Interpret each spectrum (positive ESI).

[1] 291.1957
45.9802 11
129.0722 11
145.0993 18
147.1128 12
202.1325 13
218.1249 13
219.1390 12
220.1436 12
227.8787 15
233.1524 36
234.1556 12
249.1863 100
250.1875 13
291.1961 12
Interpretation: Ion formula probably C18H27O3+. It comes off at 6.6 min.

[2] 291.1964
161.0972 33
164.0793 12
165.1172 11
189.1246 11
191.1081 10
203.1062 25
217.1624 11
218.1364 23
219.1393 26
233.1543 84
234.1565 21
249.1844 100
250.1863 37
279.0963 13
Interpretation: Ion formula probably C18H27O3+. It comes off at 6.6 min.

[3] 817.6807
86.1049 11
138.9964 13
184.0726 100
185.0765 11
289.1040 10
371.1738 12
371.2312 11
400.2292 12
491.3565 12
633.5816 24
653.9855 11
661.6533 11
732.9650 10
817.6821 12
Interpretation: A weak lead: PC O-38:2, C46H90NO7P, [M+NH4]+. It comes off at 6.8 min.
Assigned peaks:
  184.0726 = C5H15NO4P+
  491.3565 = C25H52N2O5P+
  633.5816 = C41H77O4+
  817.6821 = C46H94N2O7P+ precursor

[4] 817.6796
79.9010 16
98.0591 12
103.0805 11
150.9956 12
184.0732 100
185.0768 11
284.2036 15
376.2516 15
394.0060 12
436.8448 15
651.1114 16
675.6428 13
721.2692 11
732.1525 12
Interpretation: A weak lead: PC O-38:2, C46H90NO7P, [M+NH4]+. It comes off at 7.0 min.

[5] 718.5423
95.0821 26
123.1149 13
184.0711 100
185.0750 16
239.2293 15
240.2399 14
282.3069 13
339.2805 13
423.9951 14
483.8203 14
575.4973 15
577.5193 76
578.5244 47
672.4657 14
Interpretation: Ion formula probably C39H77NO8P+. It comes off at 7.5 min.
Assigned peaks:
  184.0711 = C5H15NO4P+
  577.5193 = C37H69O4+
  578.5244 = C33H73NO4P+

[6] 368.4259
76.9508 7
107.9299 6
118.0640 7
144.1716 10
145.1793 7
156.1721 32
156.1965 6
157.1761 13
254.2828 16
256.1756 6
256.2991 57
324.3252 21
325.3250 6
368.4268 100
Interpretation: C25H54N+; most likely C25H54N as [M]+. No structure assigned. It comes off at 8.2 min.

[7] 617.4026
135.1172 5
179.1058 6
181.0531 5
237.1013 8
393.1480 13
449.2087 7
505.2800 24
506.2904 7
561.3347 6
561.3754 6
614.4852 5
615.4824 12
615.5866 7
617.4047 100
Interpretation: Losses from the precursor: C4H8 to 561.3347. Small ions: 135.1172 C10H15+. It comes off at 10.0 min.

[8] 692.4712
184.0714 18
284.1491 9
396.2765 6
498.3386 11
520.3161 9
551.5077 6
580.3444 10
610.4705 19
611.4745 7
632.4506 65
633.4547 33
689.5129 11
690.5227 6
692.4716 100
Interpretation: Losses from the precursor: C2H4O2 to 632.4506. Tentative formulas, best first: C39H66NO9+ (83% of fragment height). It comes off at 10.0 min.

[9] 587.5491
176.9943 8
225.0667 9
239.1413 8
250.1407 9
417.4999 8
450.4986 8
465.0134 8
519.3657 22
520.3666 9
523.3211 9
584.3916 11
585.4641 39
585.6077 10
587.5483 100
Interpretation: Composition C36H72N2NaO2+; not identified further. This ion alone may not settle the call. It comes off at 10.5 min.

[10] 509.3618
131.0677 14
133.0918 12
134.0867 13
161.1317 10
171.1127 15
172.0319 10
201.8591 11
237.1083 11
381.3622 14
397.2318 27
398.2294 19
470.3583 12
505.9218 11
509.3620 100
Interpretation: Small ions: 161.1317 C12H17+. It comes off at 10.6 min.

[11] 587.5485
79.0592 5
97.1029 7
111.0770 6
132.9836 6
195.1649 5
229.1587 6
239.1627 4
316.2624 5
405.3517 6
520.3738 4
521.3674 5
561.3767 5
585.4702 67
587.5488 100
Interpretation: Ion formula probably C36H72N2NaO2+. This ion alone may not settle the call. It comes off at 10.6 min.

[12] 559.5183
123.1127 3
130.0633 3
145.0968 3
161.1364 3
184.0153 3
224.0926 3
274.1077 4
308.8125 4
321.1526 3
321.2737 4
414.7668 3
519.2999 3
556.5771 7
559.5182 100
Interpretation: Ion formula probably C34H68N2NaO2+. This ion alone may not settle the call. It comes off at 10.7 min.

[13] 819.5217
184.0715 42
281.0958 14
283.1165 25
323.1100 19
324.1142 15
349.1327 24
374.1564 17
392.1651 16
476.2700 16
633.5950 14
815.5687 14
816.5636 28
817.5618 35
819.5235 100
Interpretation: Not annotated. It comes off at 10.7 min.

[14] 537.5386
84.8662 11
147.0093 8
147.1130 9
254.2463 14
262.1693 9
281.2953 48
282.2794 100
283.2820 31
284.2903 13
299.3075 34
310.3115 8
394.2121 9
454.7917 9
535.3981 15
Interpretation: Ion formula probably C34H69N2O2+. A better scan would help confirm this. It comes off at 10.8 min.
Assigned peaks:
  147.1130 = C6H15N2O2+
  254.2463 = C16H32NO+
  281.2953 = C18H37N2+
  282.2794 = C18H36NO+
  310.3115 = C20H40NO+
Chance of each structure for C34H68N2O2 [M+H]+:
  N-[2-(hexadecanoylamino)ethyl]hexadecanamide, CCCCCCCCCCCCCCCC(=O)NCCNC(=O)CCCCCCCCCCCCCCC: 16%
  2-hexyl-N-[2-(2-hexyldecanoylamino)ethyl]decanamide, CCCCCCCCC(CCCCCC)C(=O)NCCNC(=O)C(CCCCCC)CCCCCCCC: 3%
  none of these: 81%

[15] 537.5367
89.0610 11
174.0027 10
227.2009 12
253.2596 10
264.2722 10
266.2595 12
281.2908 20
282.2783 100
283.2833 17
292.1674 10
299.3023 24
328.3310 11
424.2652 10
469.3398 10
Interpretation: Ion formula probably C34H69N2O2+. A better scan would help confirm this. It comes off at 10.9 min.
Assigned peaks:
  227.2009 = C14H27O2+
  282.2783 = C18H36NO+
  299.3023 = C18H39N2O+
Chance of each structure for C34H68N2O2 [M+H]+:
  N-[2-(hexadecanoylamino)ethyl]hexadecanamide, CCCCCCCCCCCCCCCC(=O)NCCNC(=O)CCCCCCCCCCCCCCC: 16%
  2-hexyl-N-[2-(2-hexyldecanoylamino)ethyl]decanamide, CCCCCCCCC(CCCCCC)C(=O)NCCNC(=O)C(CCCCCC)CCCCCCCC: 3%
  none of these: 81%

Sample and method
Instrument: maXis
Study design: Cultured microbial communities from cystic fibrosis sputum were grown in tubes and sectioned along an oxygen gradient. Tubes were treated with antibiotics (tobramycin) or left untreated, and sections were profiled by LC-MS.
Run type: blank
Title: 3D WinCF Tubes
